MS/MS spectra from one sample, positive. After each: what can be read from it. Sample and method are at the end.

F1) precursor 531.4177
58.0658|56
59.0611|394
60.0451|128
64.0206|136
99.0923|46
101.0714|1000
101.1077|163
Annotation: Low-mass fragments fit 101.1077 C5H13N2+, 101.0714 C4H9N2O+. Retention 9.1 min.

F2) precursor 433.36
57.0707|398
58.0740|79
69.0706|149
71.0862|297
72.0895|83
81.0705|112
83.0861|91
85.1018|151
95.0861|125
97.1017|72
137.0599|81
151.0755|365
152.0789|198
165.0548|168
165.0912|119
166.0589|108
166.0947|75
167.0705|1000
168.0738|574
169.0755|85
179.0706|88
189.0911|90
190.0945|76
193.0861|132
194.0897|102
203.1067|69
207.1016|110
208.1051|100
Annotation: Low-mass fragments fit 165.0912 C10H13O2+, 151.0755 C9H11O2+, 137.0599 C8H9O2+, 97.1017 C7H13+, 95.0861 C7H11+, 85.1018 C6H13+, 83.0861 C6H11+, 81.0705 C6H9+. Retention 9.1 min.

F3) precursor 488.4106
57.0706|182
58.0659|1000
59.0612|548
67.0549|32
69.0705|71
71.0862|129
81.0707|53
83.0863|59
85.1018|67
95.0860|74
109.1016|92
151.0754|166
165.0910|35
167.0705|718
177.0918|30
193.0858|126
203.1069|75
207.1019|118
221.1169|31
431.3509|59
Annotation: Low-mass fragments fit 109.1016 C8H13+, 95.0860 C7H11+, 85.1018 C6H13+. Retention 9.1 min.

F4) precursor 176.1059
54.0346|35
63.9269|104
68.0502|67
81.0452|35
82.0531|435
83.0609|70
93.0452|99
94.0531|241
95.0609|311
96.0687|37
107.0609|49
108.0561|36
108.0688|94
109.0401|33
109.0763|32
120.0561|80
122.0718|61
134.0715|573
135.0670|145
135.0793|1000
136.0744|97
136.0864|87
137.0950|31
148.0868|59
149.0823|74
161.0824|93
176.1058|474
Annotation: Low-mass fragments fit 161.0824 C8H9N4+, 149.0823 C7H9N4+, 148.0868 C8H10N3+, 135.0670 C6H7N4+, 134.0715 C7H8N3+, 122.0718 C6H8N3+, 120.0561 C6H6N3+. Retention 9.1 min.

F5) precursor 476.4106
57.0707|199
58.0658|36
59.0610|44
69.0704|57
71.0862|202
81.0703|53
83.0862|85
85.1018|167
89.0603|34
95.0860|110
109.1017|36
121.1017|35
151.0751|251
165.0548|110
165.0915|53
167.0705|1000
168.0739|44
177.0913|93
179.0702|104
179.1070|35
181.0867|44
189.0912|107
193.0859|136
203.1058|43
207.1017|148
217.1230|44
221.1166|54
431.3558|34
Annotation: Low-mass fragments fit 165.0915 C10H13O2+, 95.0860 C7H11+, 85.1018 C6H13+, 81.0703 C6H9+, 69.0704 C5H9+. Retention 9.1 min.

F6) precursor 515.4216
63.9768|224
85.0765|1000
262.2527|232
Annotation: Low-mass fragments fit 85.0765 C4H9N2+. Retention 9.1 min.

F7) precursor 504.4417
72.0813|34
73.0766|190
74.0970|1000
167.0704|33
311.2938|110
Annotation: Low-mass fragments fit 74.0970 C4H12N+, 73.0766 C3H9N2+. Retention 9.1 min.

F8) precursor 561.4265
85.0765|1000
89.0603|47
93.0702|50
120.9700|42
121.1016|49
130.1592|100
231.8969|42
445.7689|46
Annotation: Low-mass fragments fit 130.1592 C8H20N+, 85.0765 C4H9N2+. Retention 9.1 min.

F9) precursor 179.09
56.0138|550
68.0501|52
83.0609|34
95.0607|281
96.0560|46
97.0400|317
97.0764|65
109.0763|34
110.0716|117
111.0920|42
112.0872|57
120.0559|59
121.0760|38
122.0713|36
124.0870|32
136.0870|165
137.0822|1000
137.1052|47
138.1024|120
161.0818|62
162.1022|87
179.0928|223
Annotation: Low-mass fragments fit 137.0822 C6H9N4+, 112.0872 C5H10N3+, 110.0716 C5H8N3+, 97.0764 C5H9N2+, 97.0400 C4H5N2O+, 95.0607 C5H7N2+, 68.0501 C4H6N+. Retention 9.1 min.

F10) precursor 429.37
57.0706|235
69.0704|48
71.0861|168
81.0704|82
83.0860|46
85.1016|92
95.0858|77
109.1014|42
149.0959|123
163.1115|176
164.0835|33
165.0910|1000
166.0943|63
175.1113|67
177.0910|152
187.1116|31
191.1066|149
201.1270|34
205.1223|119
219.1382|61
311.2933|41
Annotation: Low-mass fragments fit 149.0959 C10H13O+, 95.0858 C7H11+, 85.1016 C6H13+, 81.0704 C6H9+, 71.0861 C5H11+. Retention 9.1 min.

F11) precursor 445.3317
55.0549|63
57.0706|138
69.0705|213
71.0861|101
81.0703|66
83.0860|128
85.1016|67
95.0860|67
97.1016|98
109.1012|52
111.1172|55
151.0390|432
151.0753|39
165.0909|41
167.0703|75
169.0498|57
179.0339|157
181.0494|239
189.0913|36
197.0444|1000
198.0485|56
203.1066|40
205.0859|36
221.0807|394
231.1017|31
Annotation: Low-mass fragments fit 169.0498 C8H9O4+, 151.0390 C8H7O3+, 111.1172 C8H15+, 109.1012 C8H13+, 97.1016 C7H13+, 95.0860 C7H11+, 85.1016 C6H13+, 83.0860 C6H11+, 81.0703 C6H9+, 71.0861 C5H11+. Retention 9.2 min.

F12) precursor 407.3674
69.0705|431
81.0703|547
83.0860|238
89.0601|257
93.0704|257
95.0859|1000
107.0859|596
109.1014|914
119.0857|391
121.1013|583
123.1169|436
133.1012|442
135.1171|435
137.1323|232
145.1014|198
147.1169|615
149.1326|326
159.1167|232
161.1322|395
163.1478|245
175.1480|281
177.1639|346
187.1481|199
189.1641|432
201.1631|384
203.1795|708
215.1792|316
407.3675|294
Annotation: Low-mass fragments fit 159.1167 C12H15+, 149.1326 C11H17+, 147.1169 C11H15+, 145.1014 C11H13+, 137.1323 C10H17+, 135.1171 C10H15+, 133.1012 C10H13+, 123.1169 C9H15+, 121.1013 C9H13+, 119.0857 C9H11+, 109.1014 C8H13+, 107.0859 C8H11+, 95.0859 C7H11+, 93.0704 C7H9+, 89.0601 C4H9O2+, 83.0860 C6H11+, 81.0703 C6H9+, 69.0705 C5H9+. Commonly read as 89.0601 (polyethylene glycol unit), though other structures fit. Retention 9.2 min.

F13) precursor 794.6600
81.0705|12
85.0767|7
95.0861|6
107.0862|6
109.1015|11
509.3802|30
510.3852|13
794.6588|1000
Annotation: Low-mass fragments fit 109.1015 C8H13+, 107.0862 C8H11+, 95.0861 C7H11+, 85.0767 C4H9N2+. Retention 9.2 min.

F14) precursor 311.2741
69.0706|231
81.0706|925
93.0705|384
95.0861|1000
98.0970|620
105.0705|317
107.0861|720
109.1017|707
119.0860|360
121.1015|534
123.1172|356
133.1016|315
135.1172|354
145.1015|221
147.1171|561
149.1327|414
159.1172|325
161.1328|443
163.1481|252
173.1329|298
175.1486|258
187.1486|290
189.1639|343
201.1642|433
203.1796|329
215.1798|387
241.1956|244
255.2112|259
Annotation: Low-mass fragments fit 173.1329 C13H17+, 163.1481 C12H19+, 161.1328 C12H17+, 159.1172 C12H15+, 149.1327 C11H17+, 147.1171 C11H15+, 145.1015 C11H13+, 135.1172 C10H15+, 133.1016 C10H13+, 123.1172 C9H15+, 121.1015 C9H13+, 119.0860 C9H11+, 109.1017 C8H13+, 107.0861 C8H11+, 105.0705 C8H9+, 98.0970 C6H12N+, 95.0861 C7H11+, 93.0705 C7H9+. Retention 9.2 min.

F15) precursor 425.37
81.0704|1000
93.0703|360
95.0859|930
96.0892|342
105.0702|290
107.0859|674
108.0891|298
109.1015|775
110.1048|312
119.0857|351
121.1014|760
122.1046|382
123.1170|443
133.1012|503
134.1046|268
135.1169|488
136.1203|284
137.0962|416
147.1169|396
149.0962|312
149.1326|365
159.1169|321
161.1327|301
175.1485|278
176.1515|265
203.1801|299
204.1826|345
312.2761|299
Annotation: Low-mass fragments fit 161.1327 C12H17+, 159.1169 C12H15+, 149.1326 C11H17+, 149.0962 C10H13O+, 147.1169 C11H15+, 137.0962 C9H13O+, 135.1169 C10H15+, 133.1012 C10H13+, 123.1170 C9H15+, 121.1014 C9H13+, 119.0857 C9H11+, 109.1015 C8H13+, 107.0859 C8H11+, 105.0702 C8H9+, 95.0859 C7H11+, 93.0703 C7H9+, 81.0704 C6H9+. Retention 9.2 min.

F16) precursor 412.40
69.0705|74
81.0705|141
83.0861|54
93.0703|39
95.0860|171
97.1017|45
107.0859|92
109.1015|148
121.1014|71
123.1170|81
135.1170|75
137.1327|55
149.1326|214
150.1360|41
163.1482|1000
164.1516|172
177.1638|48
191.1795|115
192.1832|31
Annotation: Low-mass fragments fit 163.1482 C12H19+, 149.1326 C11H17+, 137.1327 C10H17+, 135.1170 C10H15+, 123.1170 C9H15+, 121.1014 C9H13+, 109.1015 C8H13+, 107.0859 C8H11+, 95.0860 C7H11+, 83.0861 C6H11+, 81.0705 C6H9+. Retention 9.2 min.

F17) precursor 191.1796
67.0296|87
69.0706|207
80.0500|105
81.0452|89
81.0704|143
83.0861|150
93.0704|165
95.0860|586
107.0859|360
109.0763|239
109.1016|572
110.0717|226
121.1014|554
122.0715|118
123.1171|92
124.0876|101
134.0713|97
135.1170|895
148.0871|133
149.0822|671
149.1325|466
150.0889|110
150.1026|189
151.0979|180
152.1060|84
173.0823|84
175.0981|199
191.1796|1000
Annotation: Low-mass fragments fit 149.1325 C11H17+, 135.1170 C10H15+, 123.1171 C9H15+, 121.1014 C9H13+, 109.1016 C8H13+, 107.0859 C8H11+, 95.0860 C7H11+, 93.0704 C7H9+, 83.0861 C6H11+, 81.0704 C6H9+. Retention 9.2 min.

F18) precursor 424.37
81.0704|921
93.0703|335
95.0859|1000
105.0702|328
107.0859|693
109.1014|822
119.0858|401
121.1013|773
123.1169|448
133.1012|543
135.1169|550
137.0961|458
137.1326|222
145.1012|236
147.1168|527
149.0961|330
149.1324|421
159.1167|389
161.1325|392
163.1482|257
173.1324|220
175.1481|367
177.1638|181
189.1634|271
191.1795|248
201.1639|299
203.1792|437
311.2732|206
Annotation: Low-mass fragments fit 173.1324 C13H17+, 163.1482 C12H19+, 161.1325 C12H17+, 159.1167 C12H15+, 149.1324 C11H17+, 149.0961 C10H13O+, 147.1168 C11H15+, 145.1012 C11H13+, 137.1326 C10H17+, 137.0961 C9H13O+, 135.1169 C10H15+, 133.1012 C10H13+, 123.1169 C9H15+, 121.1013 C9H13+, 119.0858 C9H11+, 109.1014 C8H13+, 107.0859 C8H11+, 105.0702 C8H9+, 95.0859 C7H11+, 93.0703 C7H9+, 81.0704 C6H9+. Retention 9.2 min.

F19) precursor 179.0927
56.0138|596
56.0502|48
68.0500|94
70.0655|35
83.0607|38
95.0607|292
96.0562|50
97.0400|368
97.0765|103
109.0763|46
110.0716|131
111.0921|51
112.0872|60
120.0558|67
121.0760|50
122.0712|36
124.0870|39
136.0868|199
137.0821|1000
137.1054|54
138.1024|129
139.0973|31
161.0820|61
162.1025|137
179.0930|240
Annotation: Low-mass fragments fit 161.0820 C8H9N4+, 137.0821 C6H9N4+, 136.0868 C7H10N3+, 121.0760 C7H9N2+, 120.0558 C6H6N3+, 112.0872 C5H10N3+, 111.0921 C6H11N2+, 110.0716 C5H8N3+, 97.0765 C5H9N2+, 97.0400 C4H5N2O+, 95.0607 C5H7N2+, 68.0500 C4H6N+. Retention 9.3 min.

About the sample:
Species: Euphorbiaceae
Instrument: Q-Exactive Plus
Preparation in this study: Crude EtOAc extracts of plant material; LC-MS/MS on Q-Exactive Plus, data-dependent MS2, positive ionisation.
Method: Q-Exactive Plus, ddMS2, positive mode
Extract: ethyl acetate
Material: plant crude extract
Setting: New Caledonia
Dataset: New Caledonian Euphorbiaceae part2
